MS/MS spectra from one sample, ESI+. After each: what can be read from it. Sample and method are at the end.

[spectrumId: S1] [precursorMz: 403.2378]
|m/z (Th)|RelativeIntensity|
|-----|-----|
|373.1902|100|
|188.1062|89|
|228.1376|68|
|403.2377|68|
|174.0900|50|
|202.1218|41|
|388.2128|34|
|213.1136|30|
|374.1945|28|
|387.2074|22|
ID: Tentative formulas, best first: C26H31N2O2+ 0.71. Top candidate: [M+H]+ of C26H30N2O2. Under C26H31N2O2+: fragments: 373.1902 C24H25N2O2+, 228.1376 C15H18NO+, 202.1218 C13H16NO+, 188.1062 C12H14NO+, 174.0900 C11H12NO+. Retention 456 s.

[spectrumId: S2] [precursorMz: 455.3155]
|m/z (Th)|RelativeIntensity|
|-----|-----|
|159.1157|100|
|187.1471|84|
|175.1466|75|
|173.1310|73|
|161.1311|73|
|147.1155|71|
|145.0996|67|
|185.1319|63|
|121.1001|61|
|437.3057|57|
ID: The ion is C29H43O4+. This scan alone may not settle the call. Confidence 0.96. Retention 335 s.
Peak assignments: m/z 121.1001 C9H13+; m/z 145.0996 C11H13+; m/z 147.1155 C11H15+; m/z 159.1157 C12H15+; m/z 161.1311 C12H17+; m/z 173.1310 C13H17+; m/z 175.1466 C13H19+; m/z 185.1319 C14H17+; m/z 187.1471 C14H19+

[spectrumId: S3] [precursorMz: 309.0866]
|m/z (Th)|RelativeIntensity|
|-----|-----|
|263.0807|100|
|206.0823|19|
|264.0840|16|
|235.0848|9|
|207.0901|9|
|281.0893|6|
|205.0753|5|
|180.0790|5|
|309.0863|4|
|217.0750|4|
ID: [M+H]+ of C17H12N2O4, probably Flazin, O=C(O)c1cc2c([nH]c3ccccc32)c(-c2ccc(CO)o2)n1. Likely class: Harmala alkaloids. Confidence 0.81. Retention 243 s.
Peak assignments: m/z 180.0790 C13H10N+ (C4H3NO4 lost); m/z 205.0753 C14H9N2+ (C3H4O4 lost); m/z 206.0823 C14H10N2+•; m/z 207.0901 C14H11N2+ (C3H2O4 lost); m/z 217.0750 C15H9N2+ (C2H4O4 lost); m/z 235.0848 C15H11N2O+ (C2H2O3 lost); m/z 263.0807 C16H11N2O2+ (CH2O2 lost); m/z 281.0893 C16H13N2O3+ (CO lost); m/z 309.0863 precursor
Chance of each structure for C17H12N2O4 [M+H]+: Flazin, O=C(O)c1cc2c([nH]c3ccccc32)c(-c2ccc(CO)o2)n1 0.81; other 0.19

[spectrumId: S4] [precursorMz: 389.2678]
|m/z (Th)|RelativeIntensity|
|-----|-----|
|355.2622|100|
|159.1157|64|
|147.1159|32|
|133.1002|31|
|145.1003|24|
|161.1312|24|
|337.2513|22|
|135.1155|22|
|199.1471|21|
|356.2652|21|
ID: The ion is C24H37O4+. Confidence 0.99. Retention 295 s.
Peak assignments: m/z 133.1002 C10H13+; m/z 135.1155 C10H15+; m/z 145.1003 C11H13+; m/z 147.1159 C11H15+; m/z 159.1157 C12H15+; m/z 161.1312 C12H17+; m/z 199.1471 C15H19+ (C9H18O4 lost)

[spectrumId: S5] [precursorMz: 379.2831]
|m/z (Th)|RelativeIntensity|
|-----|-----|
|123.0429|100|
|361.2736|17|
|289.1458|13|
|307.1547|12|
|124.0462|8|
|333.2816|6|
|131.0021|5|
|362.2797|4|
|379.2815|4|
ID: Tentative formulas, best first: C23H39O4+ 0.90. Retention 424 s.

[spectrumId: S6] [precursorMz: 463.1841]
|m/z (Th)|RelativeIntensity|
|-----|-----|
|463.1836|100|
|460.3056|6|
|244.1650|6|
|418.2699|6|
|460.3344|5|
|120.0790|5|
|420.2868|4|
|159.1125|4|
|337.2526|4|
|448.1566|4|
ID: Ion formula probably C24H28N2NaO6+. This scan alone may not settle the call. Retention 242 s.

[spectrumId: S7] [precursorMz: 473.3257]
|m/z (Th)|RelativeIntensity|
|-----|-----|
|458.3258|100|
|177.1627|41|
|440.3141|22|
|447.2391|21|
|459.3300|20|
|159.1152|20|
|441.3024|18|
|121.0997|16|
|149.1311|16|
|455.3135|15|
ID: Ion formula probably C29H45O5+. Confidence 0.88. Retention 329 s.
Peak assignments: m/z 121.0997 C9H13+; m/z 149.1311 C11H17+; m/z 159.1152 C12H15+; m/z 177.1627 C13H21+; m/z 455.3135 C29H43O4+ (H2O lost)

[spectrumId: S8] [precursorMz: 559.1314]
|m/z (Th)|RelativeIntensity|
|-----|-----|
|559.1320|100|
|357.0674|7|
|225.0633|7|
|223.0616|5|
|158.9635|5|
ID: Reads as siloxane background ion. This scan alone may not settle the call. Confidence 0.93. Retention 509 s.

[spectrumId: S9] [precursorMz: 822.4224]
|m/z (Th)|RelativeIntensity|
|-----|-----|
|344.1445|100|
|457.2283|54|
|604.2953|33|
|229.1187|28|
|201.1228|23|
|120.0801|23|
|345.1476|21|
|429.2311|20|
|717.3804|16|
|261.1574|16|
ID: C38H60N7O13+; most likely C38H59N7O13 as [M+H]+. No structure assigned. Confidence 0.75. Retention 245 s.
Peak assignments: m/z 120.0801 C8H10N+; m/z 201.1228 C9H17N2O3+; m/z 229.1187 C11H13N6+; m/z 261.1574 C15H21N2O2+; m/z 717.3804 C35H53N6O10+ (C3H7NO3 lost)

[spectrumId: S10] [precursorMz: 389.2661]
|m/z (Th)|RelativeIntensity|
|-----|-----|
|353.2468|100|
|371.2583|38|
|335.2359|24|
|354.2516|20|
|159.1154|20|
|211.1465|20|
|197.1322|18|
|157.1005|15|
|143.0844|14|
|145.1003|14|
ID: Tentatively 7-Ketodeoxycholic acid, CC(CCC(=O)O)C1CCC2C3C(=O)CC4CC(O)CCC4(C)C3CC(O)C12C (C24H38O5, [M+H-H2O]+). Likely class: Steroids and steroid derivatives. Confidence 0.64. Retention 253 s.
Peak assignments: m/z 143.0844 C11H11+; m/z 145.1003 C11H13+; m/z 157.1005 C12H13+; m/z 159.1154 C12H15+; m/z 197.1322 C15H17+ (C9H20O4 lost); m/z 211.1465 C16H19+ (C8H18O4 lost); m/z 335.2359 C24H31O+ (3 H2O lost); m/z 353.2468 C24H33O2+ (2 H2O lost)
Chance of each structure: 7-Ketodeoxycholic acid, CC(CCC(=O)O)C1CCC2C3C(=O)CC4CC(O)CCC4(C)C3CC(O)C12C as [M+H-H2O]+ 0.64; 3,12-Diketocholanic acid, CC(CCC(=O)O)C1CCC2C3CCC4CC(=O)CCC4(C)C3CC(=O)C12C as [M+H]+ 0.08; other 0.28

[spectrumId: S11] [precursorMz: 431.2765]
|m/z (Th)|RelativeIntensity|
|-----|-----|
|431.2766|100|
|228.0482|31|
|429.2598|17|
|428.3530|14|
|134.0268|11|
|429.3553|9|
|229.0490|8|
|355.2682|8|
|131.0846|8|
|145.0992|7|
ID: The ion is C24H40NaO5+. This scan alone may not settle the call. Retention 299 s.

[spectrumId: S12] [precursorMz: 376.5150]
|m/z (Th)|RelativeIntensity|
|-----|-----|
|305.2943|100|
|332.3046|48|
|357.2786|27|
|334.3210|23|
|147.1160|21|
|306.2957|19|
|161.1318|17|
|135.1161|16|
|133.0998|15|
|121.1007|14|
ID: Fragments with one fitting formula: 161.1318 C12H17+, 147.1160 C11H15+, 135.1161 C10H15+, 133.0998 C10H13+, 121.1007 C9H13+. Retention 335 s.

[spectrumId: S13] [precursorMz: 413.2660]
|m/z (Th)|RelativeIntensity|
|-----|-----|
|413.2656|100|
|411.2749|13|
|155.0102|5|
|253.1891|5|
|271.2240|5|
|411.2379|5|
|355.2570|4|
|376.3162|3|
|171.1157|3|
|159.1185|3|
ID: The ion is C24H38NaO4+. Another ion of the same compound would help confirm this. Retention 328 s.

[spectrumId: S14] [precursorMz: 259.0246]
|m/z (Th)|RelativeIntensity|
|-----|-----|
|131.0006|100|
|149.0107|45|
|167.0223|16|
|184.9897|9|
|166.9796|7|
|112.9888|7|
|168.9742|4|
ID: Reads as metal adduct ion. Confidence 0.82. Retention 413 s.

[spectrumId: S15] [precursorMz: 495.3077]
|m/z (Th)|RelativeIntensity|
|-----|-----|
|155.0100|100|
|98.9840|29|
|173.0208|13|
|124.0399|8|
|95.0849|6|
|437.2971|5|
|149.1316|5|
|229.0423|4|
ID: C24H48O8P+; most likely C24H47O8P as [M+H]+. No structure assigned. Likely class: Glycerophospholipids. Confidence 0.96. Retention 418 s.
Peak assignments: m/z 95.0849 C7H11+; m/z 98.9840 H4O4P+; m/z 149.1316 C11H17+; m/z 155.0100 C3H8O5P+; m/z 173.0208 C3H10O6P+

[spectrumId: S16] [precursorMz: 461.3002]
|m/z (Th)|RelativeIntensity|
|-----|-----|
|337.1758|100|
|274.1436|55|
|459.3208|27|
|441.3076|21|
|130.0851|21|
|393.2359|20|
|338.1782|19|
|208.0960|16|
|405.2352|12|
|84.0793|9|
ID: Mass differences fit C4H8 to 405.2352, C5H8 to 393.2359. Retention 298 s.

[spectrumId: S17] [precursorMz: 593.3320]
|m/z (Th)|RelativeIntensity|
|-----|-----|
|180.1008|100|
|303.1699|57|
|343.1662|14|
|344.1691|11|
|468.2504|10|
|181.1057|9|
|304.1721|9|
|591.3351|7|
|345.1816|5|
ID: Tentatively Urobilinogen, CCC1=C(C)C(Cc2[nH]c(Cc3[nH]c(CC4NC(=O)C(C)=C4CC)c(C)c3CCC(=O)O)c(CCC(=O)O)c2C)NC1=O (C33H44N4O6, [M+H]+). Confidence 0.65. Retention 318 s.
Peak assignments: m/z 180.1008 C10H14NO2+; m/z 303.1699 C17H23N2O3+; m/z 343.1662 C24H23O2+; m/z 344.1691 C19H24N2O4+•; m/z 345.1816 C24H25O2+; m/z 468.2504 C31H34NO3+ (C2H11N3O3 lost)
Chance of each structure for C33H44N4O6 [M+H]+: Urobilinogen, CCC1=C(C)C(Cc2[nH]c(Cc3[nH]c(CC4NC(=O)C(C)=C4CC)c(C)c3CCC(=O)O)c(CCC(=O)O)c2C)NC1=O 0.65; CCC1=C(C)C(Cc2[nH]c(Cc3[nH]c(CC4NC(=O)C(CC)=C4C)c(C)c3CCC(=O)O)c(CCC(=O)O)c2C)NC1=O 0.06; other 0.29

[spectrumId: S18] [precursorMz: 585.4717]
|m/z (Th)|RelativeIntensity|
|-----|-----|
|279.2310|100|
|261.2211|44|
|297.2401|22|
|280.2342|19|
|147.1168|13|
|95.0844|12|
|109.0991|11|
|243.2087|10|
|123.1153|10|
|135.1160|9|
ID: Ion formula probably C34H65O7+. Retention 441 s.
Peak assignments: m/z 95.0844 C7H11+; m/z 123.1153 C9H15+; m/z 135.1160 C10H15+; m/z 147.1168 C11H15+; m/z 243.2087 C18H27+; m/z 261.2211 C18H29O+; m/z 279.2310 C18H31O2+; m/z 297.2401 C18H33O3+

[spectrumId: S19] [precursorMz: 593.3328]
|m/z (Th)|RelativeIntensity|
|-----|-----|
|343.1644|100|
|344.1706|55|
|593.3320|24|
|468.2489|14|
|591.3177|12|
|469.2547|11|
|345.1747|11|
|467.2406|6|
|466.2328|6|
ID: C33H45N4O6+; most likely C33H44N4O6 as [M+H]+. No structure assigned. Likely class: Tetrapyrroles and derivatives. Confidence 0.88. Retention 245 s.
Peak assignments: m/z 343.1644 C19H23N2O4+; m/z 344.1706 C19H24N2O4+•; m/z 467.2406 C28H35O6+ (C5H10N4 lost); m/z 469.2547 C28H37O6+ (C5H8N4 lost); m/z 593.3320 precursor
Chance of each structure for C33H44N4O6 [M+H]+: CCC1=C(C)C(=O)NC1CC1=NC(=Cc2[nH]c(CC3NC(=O)C(CC)C3C)c(C)c2CCC(=O)O)C(CCC(=O)O)=C1C (in silico) 0.12; CCC=C(C)C(Cc1[nH]c(C=C2N=C(CC3NC(=O)C(C)=C3CC)C(C)=C2CCC(=O)O)c(CCC(=O)O)c1C)NC=O 0.04; other 0.84

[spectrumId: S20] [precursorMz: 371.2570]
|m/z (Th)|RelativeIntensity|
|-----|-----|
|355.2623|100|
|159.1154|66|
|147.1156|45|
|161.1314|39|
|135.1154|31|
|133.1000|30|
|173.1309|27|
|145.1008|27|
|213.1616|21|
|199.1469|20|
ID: The ion is C24H35O3+. Possibly formed in the source. Confidence 0.96. Retention 295 s.
Peak assignments: m/z 133.1000 C10H13+; m/z 135.1154 C10H15+; m/z 145.1008 C11H13+; m/z 147.1156 C11H15+; m/z 159.1154 C12H15+; m/z 161.1314 C12H17+; m/z 173.1309 C13H17+ (C11H18O3 lost); m/z 199.1469 C15H19+ (C9H16O3 lost); m/z 213.1616 C16H21+ (C8H14O3 lost)

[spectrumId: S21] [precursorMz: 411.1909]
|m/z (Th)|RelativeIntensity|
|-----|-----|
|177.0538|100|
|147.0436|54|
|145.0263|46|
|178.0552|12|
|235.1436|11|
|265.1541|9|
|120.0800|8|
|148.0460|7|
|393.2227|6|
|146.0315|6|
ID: [M+H]+ of C23H26N2O5, probably COc1cc(C=CC(=O)NCCCCNC(=O)C=Cc2ccc(O)cc2)ccc1O. Likely class: Cinnamic acids and derivatives. Confidence 0.71. Retention 238 s.
Peak assignments: m/z 120.0800 C8H10N+; m/z 147.0436 C9H7O2+ coumaroyl acylium; m/z 177.0538 C10H9O3+ feruloyl acylium; m/z 235.1436 C13H19N2O2+ (C10H8O3 lost); m/z 265.1541 C14H21N2O3+ (C9H6O2 lost)
Chance of each structure for C23H26N2O5 [M+H]+: COc1cc(C=CC(=O)NCCCCNC(=O)C=Cc2ccc(O)cc2)ccc1O 0.71; Coumaroyl feruloylputrescine, COc1cc(C=CC(=O)N(CCCCN)C(=O)C=Cc2ccc(O)cc2)ccc1O 0.04; other 0.25

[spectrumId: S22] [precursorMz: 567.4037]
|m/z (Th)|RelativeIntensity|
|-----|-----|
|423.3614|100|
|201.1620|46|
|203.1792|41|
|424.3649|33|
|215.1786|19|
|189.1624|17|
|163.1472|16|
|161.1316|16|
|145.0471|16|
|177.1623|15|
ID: Ion formula probably C36H55O5+. Likely class: Prenol lipids. Confidence 0.88. Retention 464 s.
Peak assignments: m/z 161.1316 C12H17+; m/z 163.1472 C12H19+; m/z 177.1623 C13H21+; m/z 189.1624 C14H21+; m/z 201.1620 C15H21+; m/z 203.1792 C15H23+; m/z 215.1786 C16H23+; m/z 423.3614 C30H47O+ (C6H8O4 lost)
Chance of each structure for C36H56O6 [M+H-H2O]+: CC1=C(O)C(=O)CC(OC2CC(C)(C)CC3C4=CCC5C6(C)CCC(O)C(C)(CO)C6CCC5(C)C4(C)CCC23C)O1 0.14; other 0.86

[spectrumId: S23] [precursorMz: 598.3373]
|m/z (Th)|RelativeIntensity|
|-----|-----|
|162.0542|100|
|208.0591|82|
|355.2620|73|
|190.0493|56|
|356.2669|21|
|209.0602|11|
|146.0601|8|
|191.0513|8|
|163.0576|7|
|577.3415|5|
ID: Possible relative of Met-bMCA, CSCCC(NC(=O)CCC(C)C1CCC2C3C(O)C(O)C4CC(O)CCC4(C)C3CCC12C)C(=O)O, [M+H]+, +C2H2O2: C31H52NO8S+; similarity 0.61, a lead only. Retention 347 s.

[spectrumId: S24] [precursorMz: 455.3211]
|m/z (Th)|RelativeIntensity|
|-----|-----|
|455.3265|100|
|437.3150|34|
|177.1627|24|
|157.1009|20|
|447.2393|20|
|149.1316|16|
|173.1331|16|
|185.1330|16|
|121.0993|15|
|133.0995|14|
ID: Fragments with one fitting formula: 157.1009 C12H13+, 149.1316 C11H17+, 133.0995 C10H13+. Retention 329 s.

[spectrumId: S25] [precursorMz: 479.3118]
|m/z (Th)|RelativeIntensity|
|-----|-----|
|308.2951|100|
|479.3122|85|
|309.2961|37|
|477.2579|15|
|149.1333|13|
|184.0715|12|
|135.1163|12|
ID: Ion formula probably C29H44NaO4+. This scan alone may not settle the call. Retention 380 s.

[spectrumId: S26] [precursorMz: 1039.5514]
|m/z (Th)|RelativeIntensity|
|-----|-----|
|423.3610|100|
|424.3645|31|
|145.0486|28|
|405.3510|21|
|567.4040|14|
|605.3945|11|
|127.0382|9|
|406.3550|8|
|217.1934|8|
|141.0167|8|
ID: [M+H]+ of C53H82O20; probably 3-Rha(1-2)Ara(1-2)GluA-22-DDMP Soyasaponenol B (NMR), CC1=C(O)C(=O)CC(OC2CC(C)(C)CC3C4=CCC5C6(C)CCC(OC7OC(C(=O)O)C(O)C(O)C7OC7OCC(O)C(O)C7OC7OC(C)C(O)C(O)C7O)C(C)(CO)C6CCC5(C)C4(C)CCC23C)O1 or a near isomer. Likely class: Organooxygen compounds. Confidence 0.80. Retention 338 s.
Peak assignments: m/z 127.0382 C6H7O3+; m/z 141.0167 C6H5O4+; m/z 145.0486 C6H9O4+; m/z 217.1934 C16H25+; m/z 405.3510 C30H45+; m/z 423.3610 C30H47O+
Chance of each structure for C53H82O20 [M+H]+: 3-Rha(1-2)Ara(1-2)GluA-22-DDMP Soyasaponenol B (NMR), CC1=C(O)C(=O)CC(OC2CC(C)(C)CC3C4=CCC5C6(C)CCC(OC7OC(C(=O)O)C(O)C(O)C7OC7OCC(O)C(O)C7OC7OC(C)C(O)C(O)C7O)C(C)(CO)C6CCC5(C)C4(C)CCC23C)O1 0.80; other 0.20

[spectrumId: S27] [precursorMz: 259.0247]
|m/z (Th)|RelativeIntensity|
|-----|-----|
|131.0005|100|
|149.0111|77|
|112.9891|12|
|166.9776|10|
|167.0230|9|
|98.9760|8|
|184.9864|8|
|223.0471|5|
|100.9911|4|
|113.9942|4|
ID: Reads as metal adduct ion. Confidence 0.82. Retention 443 s.

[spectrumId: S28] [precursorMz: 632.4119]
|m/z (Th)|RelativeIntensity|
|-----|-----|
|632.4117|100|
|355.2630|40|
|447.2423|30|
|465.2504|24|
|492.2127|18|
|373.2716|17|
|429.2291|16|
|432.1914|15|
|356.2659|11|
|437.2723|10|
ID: Unknown. Retention 297 s.

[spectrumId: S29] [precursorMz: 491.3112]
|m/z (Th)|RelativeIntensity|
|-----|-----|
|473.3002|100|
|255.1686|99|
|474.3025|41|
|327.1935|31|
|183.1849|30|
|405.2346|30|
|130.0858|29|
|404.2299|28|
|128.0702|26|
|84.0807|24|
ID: Mass differences fit H2O to 473.3002. Fragments with one fitting formula: 130.0858 C6H12NO2+, 128.0702 C6H10NO2+, 84.0807 C5H10N+. Often a marker: 84.0807 (lysine or pipecolate immonium); isomers are possible. Retention 294 s.

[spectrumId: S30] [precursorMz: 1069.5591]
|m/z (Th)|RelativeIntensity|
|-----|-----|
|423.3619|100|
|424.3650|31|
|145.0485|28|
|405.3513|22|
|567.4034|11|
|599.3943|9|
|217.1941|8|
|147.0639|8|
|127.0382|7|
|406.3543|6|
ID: The ion is C54H85O21+. Retention 332 s.

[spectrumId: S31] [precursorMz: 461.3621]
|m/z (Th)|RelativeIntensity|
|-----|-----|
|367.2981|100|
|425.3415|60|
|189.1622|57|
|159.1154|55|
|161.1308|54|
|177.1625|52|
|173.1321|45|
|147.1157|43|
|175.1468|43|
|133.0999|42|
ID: C29H49O4+; most likely C29H48O4 as [M+H]+. No structure assigned. Confidence 0.80. Retention 357 s.
Peak assignments: m/z 133.0999 C10H13+; m/z 147.1157 C11H15+; m/z 159.1154 C12H15+; m/z 161.1308 C12H17+; m/z 173.1321 C13H17+; m/z 175.1468 C13H19+; m/z 177.1625 C13H21+; m/z 189.1622 C14H21+; m/z 367.2981 C26H39O+ (C3H10O3 lost)

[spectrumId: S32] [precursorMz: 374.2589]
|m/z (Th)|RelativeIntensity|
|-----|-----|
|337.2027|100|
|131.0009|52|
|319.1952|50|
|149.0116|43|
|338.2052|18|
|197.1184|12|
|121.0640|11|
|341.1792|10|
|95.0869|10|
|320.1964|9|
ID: No confident match or formula. Retention 457 s.

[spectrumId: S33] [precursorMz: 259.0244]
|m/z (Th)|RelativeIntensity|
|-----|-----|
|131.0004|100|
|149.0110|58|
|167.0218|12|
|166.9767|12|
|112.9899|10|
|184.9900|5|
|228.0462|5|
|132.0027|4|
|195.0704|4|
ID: Reads as metal adduct ion. Confidence 0.82. Retention 348 s.

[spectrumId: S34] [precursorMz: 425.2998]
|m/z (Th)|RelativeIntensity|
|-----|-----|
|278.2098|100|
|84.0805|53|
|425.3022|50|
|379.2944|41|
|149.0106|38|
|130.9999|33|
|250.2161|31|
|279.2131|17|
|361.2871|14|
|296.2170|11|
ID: Tentative formulas, best first: C23H41N2O5+ 0.79. Top candidate: [M+H]+ of C23H40N2O5. Under C23H41N2O5+: main product ions: 379.2944 C22H39N2O3+, 278.2098 C17H28NO2+, 250.2161 C16H28NO+, 84.0805 C5H10N+. Retention 274 s.

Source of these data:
Organism or sample type: Mus musculus
MS platform: maXis
Study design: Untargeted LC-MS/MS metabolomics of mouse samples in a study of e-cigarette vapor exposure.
Extract: methanol
Method: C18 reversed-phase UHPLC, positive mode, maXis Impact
Title: SEED - - E-cig
Keywords: E-cig vapor, mouse, untargeted, metabolome
